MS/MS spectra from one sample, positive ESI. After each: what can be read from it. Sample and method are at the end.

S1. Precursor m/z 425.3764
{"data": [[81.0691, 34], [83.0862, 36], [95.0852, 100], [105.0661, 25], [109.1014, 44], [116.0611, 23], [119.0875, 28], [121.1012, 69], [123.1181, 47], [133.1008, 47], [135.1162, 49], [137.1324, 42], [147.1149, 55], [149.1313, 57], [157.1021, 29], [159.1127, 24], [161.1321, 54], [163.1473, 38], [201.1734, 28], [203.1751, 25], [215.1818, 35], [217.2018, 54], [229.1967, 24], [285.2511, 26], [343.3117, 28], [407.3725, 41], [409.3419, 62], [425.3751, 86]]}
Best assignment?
Composition C30H49O+; not identified further. Retention 6.7 min.

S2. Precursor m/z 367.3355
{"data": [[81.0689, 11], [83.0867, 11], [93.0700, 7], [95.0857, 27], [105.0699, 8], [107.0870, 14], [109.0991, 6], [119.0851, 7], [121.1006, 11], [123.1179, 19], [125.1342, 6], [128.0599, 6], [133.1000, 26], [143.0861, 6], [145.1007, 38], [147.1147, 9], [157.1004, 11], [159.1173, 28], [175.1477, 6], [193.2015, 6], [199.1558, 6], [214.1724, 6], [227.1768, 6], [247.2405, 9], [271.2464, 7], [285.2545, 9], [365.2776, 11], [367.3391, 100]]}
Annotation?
Small ions: 157.1004 C12H13+, 145.1007 C11H13+, 121.1006 C9H13+, 119.0851 C9H11+, 105.0699 C8H9+, 95.0857 C7H11+, 93.0700 C7H9+. Retention 6.8 min.

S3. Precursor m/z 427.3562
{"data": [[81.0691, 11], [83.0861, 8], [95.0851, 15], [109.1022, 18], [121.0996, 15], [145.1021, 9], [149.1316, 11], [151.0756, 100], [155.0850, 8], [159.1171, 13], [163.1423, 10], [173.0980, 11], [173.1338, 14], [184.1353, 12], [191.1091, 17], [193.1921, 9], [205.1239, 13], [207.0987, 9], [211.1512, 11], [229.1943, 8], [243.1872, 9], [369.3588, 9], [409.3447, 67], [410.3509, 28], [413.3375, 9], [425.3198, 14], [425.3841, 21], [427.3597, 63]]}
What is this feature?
Neutral losses: H2O to 409.3447. Ranked ion formulas (unconfirmed): C29H47O2+, score 0.81. Under C29H47O2+: fragments: 409.3447 C29H45O+, 229.1943 C17H25+, 159.1171 C12H15+, 155.0850 C12H11+, 151.0756 C9H11O2+, 149.1316 C11H17+, 95.0851 C7H11+, 83.0861 C6H11+, 81.0691 C6H9+. Retention 6.8 min.

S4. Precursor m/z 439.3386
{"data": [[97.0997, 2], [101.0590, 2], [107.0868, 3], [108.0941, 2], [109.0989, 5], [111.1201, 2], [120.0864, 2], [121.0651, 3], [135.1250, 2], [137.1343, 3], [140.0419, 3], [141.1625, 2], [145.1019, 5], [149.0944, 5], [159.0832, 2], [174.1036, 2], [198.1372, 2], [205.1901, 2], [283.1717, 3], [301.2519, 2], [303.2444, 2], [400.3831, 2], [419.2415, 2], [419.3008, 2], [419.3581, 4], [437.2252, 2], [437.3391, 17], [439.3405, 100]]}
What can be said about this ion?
Tentative composition C24H48NaO5+. This ion alone may not settle the call. Retention 6.8 min.

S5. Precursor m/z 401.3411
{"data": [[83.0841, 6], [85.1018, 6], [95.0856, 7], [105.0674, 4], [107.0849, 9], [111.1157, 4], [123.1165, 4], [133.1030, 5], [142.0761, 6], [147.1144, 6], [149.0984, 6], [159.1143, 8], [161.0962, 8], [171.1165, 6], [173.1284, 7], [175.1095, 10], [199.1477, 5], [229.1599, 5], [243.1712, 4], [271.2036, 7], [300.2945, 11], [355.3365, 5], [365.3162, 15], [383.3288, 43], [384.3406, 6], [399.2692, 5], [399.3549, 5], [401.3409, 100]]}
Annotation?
Composition C27H45O2+; not identified further. Retention 6.9 min.

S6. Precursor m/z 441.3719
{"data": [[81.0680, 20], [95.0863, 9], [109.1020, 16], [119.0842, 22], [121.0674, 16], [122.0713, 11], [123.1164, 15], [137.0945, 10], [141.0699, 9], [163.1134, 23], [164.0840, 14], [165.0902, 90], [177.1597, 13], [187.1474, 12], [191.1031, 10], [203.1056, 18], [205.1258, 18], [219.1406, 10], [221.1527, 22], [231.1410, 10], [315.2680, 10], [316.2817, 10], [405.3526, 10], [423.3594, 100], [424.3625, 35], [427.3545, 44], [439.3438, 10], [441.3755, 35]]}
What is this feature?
Composition C30H49O2+; not identified further. Retention 6.9 min.

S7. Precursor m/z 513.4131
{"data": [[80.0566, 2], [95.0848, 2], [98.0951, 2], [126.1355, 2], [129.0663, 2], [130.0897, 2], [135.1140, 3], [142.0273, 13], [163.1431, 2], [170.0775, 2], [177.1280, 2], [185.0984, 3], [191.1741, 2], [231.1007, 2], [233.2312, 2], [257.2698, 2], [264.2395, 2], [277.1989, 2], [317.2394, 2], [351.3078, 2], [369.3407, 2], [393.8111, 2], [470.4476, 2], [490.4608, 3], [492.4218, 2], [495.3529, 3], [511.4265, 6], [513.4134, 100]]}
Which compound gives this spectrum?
Tentative composition C28H58NaO6+. This ion alone may not settle the call. Retention 7.0 min.

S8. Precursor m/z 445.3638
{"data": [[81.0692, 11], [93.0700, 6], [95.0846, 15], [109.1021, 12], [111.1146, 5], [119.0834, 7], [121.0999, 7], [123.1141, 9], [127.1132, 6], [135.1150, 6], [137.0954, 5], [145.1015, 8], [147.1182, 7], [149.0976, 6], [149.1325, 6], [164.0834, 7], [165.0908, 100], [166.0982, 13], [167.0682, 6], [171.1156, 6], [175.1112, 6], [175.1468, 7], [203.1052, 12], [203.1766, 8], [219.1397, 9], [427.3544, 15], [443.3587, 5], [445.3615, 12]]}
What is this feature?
Small ions: 165.0908 C10H13O2+, 149.1325 C11H17+, 145.1015 C11H13+, 93.0700 C7H9+, 81.0692 C6H9+. Retention 7.0 min.

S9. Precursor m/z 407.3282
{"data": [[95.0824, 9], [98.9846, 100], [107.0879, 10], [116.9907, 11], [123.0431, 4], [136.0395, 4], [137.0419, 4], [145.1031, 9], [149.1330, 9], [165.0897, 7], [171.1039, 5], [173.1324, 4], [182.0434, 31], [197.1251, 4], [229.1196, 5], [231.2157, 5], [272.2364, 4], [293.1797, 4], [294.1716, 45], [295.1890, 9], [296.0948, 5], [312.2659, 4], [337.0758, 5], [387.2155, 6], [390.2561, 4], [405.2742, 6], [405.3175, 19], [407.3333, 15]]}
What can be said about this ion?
Tentative composition C22H48O4P+. A better scan would help confirm this. Retention 7.1 min.

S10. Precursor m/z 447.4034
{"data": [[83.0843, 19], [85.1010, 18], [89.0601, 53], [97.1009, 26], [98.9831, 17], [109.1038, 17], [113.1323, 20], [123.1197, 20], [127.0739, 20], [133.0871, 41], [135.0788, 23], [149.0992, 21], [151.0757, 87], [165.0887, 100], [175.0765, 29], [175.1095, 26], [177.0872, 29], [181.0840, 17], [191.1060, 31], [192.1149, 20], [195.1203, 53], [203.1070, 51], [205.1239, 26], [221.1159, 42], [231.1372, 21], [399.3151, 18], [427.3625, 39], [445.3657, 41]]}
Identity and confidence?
Tentative composition C26H55O5+. A better scan would help confirm this. Retention 7.1 min.

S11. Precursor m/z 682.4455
{"data": [[94.0650, 19, "C6H8N+"], [95.0847, 53, "C7H11+"], [107.0856, 21, "C8H11+"], [109.1018, 21, "C8H13+"], [120.0478, 20], [123.1167, 45, "C9H15+"], [133.1035, 26], [138.0557, 34, "C7H8NO2+"], [145.1002, 25, "C11H13+"], [147.1148, 22], [159.1136, 17], [161.1324, 39, "C12H17+"], [175.1324, 35, "C9H19O3+"], [189.1628, 50, "C14H21+"], [203.1824, 27], [213.1636, 17, "C16H21+"], [217.1941, 34, "C16H25+"], [227.1825, 27], [239.1808, 20], [241.1933, 19], [405.3496, 56, "C30H45+"], [406.3578, 35, "C30H46+•"], [423.3628, 69, "C30H47O+"], [527.3865, 100, "C37H51O2+"], [528.4056, 34, "C33H54NO4+"], [538.5160, 45], [539.5189, 22], [679.4736, 31]]}
What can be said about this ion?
Tentative composition C44H60NO5+. Retention 7.1 min.
Structure candidates for C44H59NO5 [M+H]+, most likely first: 7-Epizucchini factor A, CC1(COC(=O)c2ccccc2)CCC2(C)CCC3(C)C4=C(CCC3(C)C2C1)C1(C)CCC(OC(=O)c2ccc(N)cc2)C(C)(C)C1CC4O (0.30); something else (0.70)

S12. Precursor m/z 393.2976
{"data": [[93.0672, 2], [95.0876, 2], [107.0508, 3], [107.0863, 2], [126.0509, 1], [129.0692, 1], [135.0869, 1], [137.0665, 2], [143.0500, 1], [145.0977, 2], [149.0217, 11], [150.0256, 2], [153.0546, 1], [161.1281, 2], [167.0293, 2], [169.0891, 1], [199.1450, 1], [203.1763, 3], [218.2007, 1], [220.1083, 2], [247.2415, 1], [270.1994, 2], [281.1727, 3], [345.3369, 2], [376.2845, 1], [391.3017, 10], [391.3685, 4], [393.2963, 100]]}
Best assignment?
Tentative composition C22H42NaO4+. A better scan would help confirm this. Retention 7.2 min.

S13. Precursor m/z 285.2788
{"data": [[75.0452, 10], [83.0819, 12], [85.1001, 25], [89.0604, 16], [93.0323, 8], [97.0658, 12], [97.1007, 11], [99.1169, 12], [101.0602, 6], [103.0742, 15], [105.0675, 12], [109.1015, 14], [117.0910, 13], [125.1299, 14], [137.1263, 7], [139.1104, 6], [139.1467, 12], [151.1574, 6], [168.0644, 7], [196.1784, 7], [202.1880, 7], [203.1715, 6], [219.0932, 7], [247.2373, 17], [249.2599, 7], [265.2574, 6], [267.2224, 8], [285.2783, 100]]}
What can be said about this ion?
Composition C18H37O2+; not identified further. Retention 7.2 min.

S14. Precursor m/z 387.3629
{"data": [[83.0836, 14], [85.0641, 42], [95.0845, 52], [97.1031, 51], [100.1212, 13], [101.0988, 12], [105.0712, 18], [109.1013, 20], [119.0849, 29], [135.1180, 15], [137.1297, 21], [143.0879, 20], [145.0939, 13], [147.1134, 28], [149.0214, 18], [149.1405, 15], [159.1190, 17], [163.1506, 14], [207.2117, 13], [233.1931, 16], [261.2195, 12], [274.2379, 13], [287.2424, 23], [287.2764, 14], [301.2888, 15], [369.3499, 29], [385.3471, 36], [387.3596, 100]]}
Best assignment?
Tentative composition C27H47O+. A better scan would help confirm this. Retention 7.2 min.

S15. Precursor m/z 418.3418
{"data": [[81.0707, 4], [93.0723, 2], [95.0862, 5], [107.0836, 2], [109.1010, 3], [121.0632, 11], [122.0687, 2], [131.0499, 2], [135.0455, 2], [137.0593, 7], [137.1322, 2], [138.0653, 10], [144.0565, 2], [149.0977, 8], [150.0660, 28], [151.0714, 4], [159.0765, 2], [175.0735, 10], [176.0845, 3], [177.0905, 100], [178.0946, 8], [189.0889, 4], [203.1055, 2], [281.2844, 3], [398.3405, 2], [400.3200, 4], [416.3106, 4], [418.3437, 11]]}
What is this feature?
Ranked ion formulas (unconfirmed): C25H44N3O2+, score 0.34. Retention 7.2 min.

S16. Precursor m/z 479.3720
{"data": [[79.0526, 9], [81.0717, 15], [83.0840, 15], [85.1003, 22, "C6H13+"], [95.0898, 11], [111.1168, 25, "C8H15+"], [113.1327, 11, "C8H17+"], [121.1021, 12], [127.0759, 43, "C7H11O2+"], [129.0543, 100, "C6H9O3+"], [135.1185, 11], [139.1531, 11], [143.0708, 17, "C7H11O3+"], [149.1303, 9], [153.0897, 12], [167.1088, 11], [167.1435, 9, "C11H19O+"], [191.1330, 10], [195.1748, 9, "C13H23O+"], [213.1473, 13, "C12H21O3+"], [219.2156, 11], [241.1807, 12], [279.2282, 10], [289.2863, 11], [307.2980, 27, "C21H39O+"], [308.3007, 9], [317.2870, 13], [479.3651, 10]]}
Annotation?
Tentative composition C29H51O5+. Retention 7.2 min.

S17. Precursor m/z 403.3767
{"data": [[81.0697, 4], [85.1022, 9], [89.0601, 100], [91.0732, 5], [95.0731, 4], [98.9845, 14], [107.0692, 9, "C4H11O3+"], [108.0869, 4], [109.0258, 4], [119.0850, 4], [120.0966, 5], [133.0848, 26], [147.1184, 7], [148.1115, 4], [151.0955, 55, "C6H15O4+"], [169.1947, 4, "C12H25+"], [183.1158, 4], [199.1458, 4], [215.1408, 4], [229.1026, 4], [262.1674, 5], [275.1903, 6], [343.2612, 4], [358.3273, 5], [384.2281, 4], [387.3739, 5], [401.2747, 5], [401.3373, 6]]}
Best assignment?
Likely formula C24H50O4 ([M+H]+, ion C24H51O4+). A better scan would help confirm this. Retention 7.3 min.
Structure candidates for C24H50O4 [M+H]+, most likely first: 2-[2-(2-octadecoxyethoxy)ethoxy]ethanol, CCCCCCCCCCCCCCCCCCOCCOCCOCCO (0.31); something else (0.69)

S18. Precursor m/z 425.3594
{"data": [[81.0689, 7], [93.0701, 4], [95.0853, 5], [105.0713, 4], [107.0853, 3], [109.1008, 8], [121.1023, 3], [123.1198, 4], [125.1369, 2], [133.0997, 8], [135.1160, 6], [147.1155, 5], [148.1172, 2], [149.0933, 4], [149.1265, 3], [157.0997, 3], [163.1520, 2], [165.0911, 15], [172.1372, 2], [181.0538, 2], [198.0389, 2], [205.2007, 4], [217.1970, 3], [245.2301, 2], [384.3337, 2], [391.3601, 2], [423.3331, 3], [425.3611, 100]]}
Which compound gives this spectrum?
Small ions: 165.0911 C10H13O2+, 135.1160 C10H15+, 109.1008 C8H13+, 107.0853 C8H11+, 95.0853 C7H11+, 93.0701 C7H9+. Retention 7.3 min.

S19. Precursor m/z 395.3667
{"data": [[79.0556, 7], [81.0715, 11], [83.0849, 14, "C6H11+"], [93.0700, 7, "C7H9+"], [95.0862, 14, "C7H11+"], [97.1010, 7, "C7H13+"], [105.0683, 5], [109.1000, 14, "C8H13+"], [117.0695, 6, "C9H9+"], [121.1015, 5, "C9H13+"], [129.0682, 4], [131.0854, 15, "C10H11+"], [133.0974, 10], [137.1328, 7, "C10H17+"], [143.0867, 7], [145.1004, 19, "C11H13+"], [147.1165, 14, "C11H15+"], [149.1344, 6], [159.1164, 15, "C12H15+"], [160.1160, 5], [199.1466, 5], [201.1628, 5, "C15H21+"], [241.1950, 5, "C18H25+"], [255.2141, 8], [301.2882, 6, "C22H37+ loss of C7H10"], [393.2828, 6], [393.3175, 12], [395.3662, 100, "precursor"]]}
What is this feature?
Tentative composition C29H47+. Likely class: Steroids and steroid derivatives. Retention 7.3 min.

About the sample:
Organism: Homo sapiens
Acquired on: maXis
Extract: 90% ethanol
Material: feces (swab extract)
Study: AMG 500 09202016
